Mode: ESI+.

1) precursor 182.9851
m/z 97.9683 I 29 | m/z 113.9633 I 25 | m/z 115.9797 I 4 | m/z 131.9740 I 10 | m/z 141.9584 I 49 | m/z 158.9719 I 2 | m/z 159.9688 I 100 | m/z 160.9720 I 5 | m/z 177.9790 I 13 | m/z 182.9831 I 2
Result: Reads as inorganic or metal-containing ion. Eluted at 14.8 min.

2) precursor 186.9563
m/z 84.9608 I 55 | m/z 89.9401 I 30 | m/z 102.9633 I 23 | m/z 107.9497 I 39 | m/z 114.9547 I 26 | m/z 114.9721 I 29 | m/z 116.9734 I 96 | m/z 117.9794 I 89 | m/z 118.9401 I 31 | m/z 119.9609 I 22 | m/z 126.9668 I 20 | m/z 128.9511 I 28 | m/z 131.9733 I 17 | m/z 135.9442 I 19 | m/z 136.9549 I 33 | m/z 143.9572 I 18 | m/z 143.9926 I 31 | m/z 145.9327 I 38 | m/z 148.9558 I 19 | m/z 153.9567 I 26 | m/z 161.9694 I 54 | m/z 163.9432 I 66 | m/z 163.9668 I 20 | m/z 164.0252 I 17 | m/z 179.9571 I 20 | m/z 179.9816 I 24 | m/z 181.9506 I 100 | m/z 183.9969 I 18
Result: Reads as inorganic or metal-containing ion. Eluted at 15.0 min.

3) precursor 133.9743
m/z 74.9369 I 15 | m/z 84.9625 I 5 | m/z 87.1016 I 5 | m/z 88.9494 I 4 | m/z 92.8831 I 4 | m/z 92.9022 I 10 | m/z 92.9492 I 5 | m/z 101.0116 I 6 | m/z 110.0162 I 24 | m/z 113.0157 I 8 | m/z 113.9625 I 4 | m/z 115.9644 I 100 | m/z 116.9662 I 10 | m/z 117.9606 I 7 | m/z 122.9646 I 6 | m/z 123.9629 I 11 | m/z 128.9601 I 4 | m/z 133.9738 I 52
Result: Reads as inorganic or metal-containing ion. Eluted at 14.7 min.

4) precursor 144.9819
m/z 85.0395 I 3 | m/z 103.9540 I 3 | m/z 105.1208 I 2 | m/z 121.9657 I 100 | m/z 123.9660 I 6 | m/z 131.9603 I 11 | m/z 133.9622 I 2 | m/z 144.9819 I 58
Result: Reads as inorganic or metal-containing ion. Eluted at 14.6 min.

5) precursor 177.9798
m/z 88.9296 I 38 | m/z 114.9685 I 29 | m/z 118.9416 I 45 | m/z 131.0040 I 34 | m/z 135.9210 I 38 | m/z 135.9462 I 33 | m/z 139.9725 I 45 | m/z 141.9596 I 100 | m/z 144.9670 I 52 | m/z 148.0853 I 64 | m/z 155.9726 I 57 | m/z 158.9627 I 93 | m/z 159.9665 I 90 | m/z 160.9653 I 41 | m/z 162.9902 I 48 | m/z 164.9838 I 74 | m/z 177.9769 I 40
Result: Reads as inorganic or metal-containing ion. Eluted at 14.8 min.

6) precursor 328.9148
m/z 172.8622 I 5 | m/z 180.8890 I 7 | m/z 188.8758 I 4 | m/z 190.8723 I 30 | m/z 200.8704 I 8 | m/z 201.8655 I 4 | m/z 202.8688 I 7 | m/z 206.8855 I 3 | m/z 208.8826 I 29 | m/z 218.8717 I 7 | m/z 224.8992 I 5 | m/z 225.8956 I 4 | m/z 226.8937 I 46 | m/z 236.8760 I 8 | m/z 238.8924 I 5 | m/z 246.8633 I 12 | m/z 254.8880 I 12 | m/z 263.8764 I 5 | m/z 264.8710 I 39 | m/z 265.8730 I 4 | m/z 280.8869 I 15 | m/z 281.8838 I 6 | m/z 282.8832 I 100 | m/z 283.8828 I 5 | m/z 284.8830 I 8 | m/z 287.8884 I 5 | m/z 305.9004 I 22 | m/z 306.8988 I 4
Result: Reads as inorganic or metal-containing ion. Eluted at 14.8 min.

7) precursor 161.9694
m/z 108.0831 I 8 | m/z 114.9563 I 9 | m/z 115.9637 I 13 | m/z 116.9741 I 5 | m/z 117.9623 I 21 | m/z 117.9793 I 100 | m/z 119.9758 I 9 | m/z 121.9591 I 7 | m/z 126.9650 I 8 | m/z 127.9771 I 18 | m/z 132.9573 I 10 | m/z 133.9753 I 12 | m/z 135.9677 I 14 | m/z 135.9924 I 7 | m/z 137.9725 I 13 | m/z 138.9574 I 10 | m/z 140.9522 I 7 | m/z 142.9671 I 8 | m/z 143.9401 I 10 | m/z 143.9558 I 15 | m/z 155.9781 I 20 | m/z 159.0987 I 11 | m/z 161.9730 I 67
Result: Reads as inorganic or metal-containing ion. Eluted at 14.7 min.

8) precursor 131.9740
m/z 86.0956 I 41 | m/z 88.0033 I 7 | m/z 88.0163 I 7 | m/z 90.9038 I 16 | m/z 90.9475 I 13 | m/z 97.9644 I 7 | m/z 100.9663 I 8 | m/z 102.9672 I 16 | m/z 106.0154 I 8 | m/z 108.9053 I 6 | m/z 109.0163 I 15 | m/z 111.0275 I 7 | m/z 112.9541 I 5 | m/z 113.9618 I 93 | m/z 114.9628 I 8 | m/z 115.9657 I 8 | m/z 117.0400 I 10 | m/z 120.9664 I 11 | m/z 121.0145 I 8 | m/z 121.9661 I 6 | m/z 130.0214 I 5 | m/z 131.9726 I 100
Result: Reads as inorganic or metal-containing ion. Eluted at 14.8 min.

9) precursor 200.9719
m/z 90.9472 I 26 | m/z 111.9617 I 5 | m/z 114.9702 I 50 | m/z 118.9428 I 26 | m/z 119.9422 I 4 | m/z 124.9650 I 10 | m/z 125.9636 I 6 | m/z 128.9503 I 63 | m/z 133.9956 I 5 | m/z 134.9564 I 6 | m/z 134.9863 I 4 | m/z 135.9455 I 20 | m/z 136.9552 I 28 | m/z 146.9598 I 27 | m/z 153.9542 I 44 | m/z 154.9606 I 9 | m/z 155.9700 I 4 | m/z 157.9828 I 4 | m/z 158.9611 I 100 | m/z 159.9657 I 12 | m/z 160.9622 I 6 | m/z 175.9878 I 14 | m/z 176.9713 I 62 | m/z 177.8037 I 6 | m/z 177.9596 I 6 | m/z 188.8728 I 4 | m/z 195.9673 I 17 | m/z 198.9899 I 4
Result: Reads as inorganic or metal-containing ion. Eluted at 15.0 min.

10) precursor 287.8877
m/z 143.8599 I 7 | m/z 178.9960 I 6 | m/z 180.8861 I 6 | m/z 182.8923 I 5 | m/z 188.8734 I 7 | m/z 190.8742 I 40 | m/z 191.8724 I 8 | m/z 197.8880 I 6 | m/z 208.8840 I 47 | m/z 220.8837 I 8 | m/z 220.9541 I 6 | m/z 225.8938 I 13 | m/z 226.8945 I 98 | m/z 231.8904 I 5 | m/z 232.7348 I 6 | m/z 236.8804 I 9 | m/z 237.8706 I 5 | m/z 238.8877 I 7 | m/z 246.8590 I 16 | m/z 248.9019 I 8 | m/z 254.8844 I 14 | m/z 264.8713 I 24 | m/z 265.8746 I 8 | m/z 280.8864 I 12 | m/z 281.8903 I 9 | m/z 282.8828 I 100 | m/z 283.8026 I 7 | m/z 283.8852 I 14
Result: Reads as inorganic or metal-containing ion. Eluted at 14.8 min.

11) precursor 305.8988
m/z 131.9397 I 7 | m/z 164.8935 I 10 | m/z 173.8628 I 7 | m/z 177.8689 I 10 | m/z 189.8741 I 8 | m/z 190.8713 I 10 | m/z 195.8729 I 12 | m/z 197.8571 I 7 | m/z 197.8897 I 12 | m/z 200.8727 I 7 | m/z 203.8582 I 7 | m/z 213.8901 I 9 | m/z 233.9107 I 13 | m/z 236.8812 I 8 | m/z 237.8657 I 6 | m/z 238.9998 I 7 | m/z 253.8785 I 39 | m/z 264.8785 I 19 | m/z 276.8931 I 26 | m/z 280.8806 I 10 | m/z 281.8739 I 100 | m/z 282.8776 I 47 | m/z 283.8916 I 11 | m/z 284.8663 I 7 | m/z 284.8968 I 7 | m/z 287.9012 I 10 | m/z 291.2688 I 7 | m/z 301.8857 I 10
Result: Reads as inorganic or metal-containing ion. Eluted at 14.9 min.

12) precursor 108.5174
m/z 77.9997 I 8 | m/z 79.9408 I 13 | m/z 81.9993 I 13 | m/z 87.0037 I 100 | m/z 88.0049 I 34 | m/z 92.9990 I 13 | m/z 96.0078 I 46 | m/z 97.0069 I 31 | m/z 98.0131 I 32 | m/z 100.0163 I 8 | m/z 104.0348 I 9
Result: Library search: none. Formula: undetermined. Eluted at 14.7 min.

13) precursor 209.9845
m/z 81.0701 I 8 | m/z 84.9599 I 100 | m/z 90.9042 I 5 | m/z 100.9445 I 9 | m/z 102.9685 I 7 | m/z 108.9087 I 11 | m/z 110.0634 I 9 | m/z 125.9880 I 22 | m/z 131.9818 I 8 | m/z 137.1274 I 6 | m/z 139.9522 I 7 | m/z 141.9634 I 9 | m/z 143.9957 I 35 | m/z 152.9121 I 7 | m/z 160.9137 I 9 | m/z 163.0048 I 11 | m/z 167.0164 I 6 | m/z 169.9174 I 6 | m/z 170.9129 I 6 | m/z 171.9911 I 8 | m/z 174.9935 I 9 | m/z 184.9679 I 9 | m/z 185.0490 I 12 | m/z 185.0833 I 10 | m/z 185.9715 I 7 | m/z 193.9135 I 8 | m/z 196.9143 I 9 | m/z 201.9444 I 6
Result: Reads as inorganic or metal-containing ion. Eluted at 15.0 min.

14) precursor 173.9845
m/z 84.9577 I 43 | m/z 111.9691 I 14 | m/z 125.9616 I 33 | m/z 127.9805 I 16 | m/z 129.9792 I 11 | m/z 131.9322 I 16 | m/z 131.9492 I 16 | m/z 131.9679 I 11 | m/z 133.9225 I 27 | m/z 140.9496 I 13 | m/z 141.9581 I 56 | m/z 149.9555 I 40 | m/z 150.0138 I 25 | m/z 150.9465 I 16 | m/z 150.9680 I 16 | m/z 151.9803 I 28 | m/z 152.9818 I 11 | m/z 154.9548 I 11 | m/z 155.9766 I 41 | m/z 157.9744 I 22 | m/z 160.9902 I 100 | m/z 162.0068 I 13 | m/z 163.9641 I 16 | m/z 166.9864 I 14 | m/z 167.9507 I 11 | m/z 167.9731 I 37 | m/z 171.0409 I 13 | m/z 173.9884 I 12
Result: Reads as inorganic or metal-containing ion. Eluted at 14.9 min.

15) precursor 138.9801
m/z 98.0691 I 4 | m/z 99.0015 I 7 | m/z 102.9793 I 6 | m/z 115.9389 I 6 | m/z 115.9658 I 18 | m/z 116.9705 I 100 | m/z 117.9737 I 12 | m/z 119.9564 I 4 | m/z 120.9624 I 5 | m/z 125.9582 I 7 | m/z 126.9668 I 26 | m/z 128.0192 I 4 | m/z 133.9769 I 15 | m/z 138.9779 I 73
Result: Reads as inorganic or metal-containing ion. Eluted at 14.7 min.

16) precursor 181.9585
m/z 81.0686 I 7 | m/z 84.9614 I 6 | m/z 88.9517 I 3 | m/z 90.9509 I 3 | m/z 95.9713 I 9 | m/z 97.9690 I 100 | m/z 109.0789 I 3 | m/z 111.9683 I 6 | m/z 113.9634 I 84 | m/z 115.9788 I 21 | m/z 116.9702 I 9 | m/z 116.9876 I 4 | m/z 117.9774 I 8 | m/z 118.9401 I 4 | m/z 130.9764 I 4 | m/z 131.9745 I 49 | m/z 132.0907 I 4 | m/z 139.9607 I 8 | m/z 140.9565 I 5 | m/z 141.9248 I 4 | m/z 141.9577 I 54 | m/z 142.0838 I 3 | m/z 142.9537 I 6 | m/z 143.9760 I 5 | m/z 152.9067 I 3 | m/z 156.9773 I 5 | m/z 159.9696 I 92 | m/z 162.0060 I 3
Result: Reads as inorganic or metal-containing ion. Eluted at 15.0 min.

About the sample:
Organism: Mus musculus
MS platform: maXis
Preparation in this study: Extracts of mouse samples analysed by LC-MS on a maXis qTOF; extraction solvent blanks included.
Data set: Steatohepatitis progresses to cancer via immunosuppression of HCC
